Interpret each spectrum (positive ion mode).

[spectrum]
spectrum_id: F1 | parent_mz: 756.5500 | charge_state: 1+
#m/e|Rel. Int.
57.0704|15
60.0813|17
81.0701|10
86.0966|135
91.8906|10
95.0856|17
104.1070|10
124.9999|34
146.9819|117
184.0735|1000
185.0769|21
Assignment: Formula candidates: C40H80NNaO8P+, score 0.33. Fragments with one fitting formula: 86.0966 C5H12N+. Elutes at 8.2 min.

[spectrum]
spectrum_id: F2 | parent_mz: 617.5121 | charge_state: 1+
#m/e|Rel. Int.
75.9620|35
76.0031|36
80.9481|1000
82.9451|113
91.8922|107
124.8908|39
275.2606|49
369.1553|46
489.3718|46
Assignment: Ion formula C37H70NaO5+; adduct and structure open. This ion alone may not settle the call. Some main peaks are unassigned, so the spectrum may be mixed. Elutes at 6.2 min.

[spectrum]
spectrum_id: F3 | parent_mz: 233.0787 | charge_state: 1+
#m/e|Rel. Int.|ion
73.0287|790|C3H5O2+
77.8762|68|
83.0493|101|C5H7O+
85.0288|85|C4H5O2+
89.0598|77|C4H9O2+
95.0856|91|C7H11+
111.0441|177|C6H7O2+
155.0704|303|C8H11O3+ (loss of C3H3NaO)
170.0599|72|
173.0812|363|C8H13O4+ (loss of C3HNa)
173.1167|79|
188.0918|372|
200.9568|74|
216.2012|72|
217.1074|1000|
221.9194|83|
233.0788|331|C11H14NaO4+ precursor
Assignment: Ion formula C11H14NaO4+; adduct and structure open. Class: Benzene and substituted derivatives. This ion alone may not settle the call. Elutes at 2.9 min.

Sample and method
Sample origin: Homo sapiens
Acquired on: Q Exactive
Study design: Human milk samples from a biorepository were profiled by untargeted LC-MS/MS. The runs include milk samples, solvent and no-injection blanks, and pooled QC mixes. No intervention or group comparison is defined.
Sample: material: human milk
Repository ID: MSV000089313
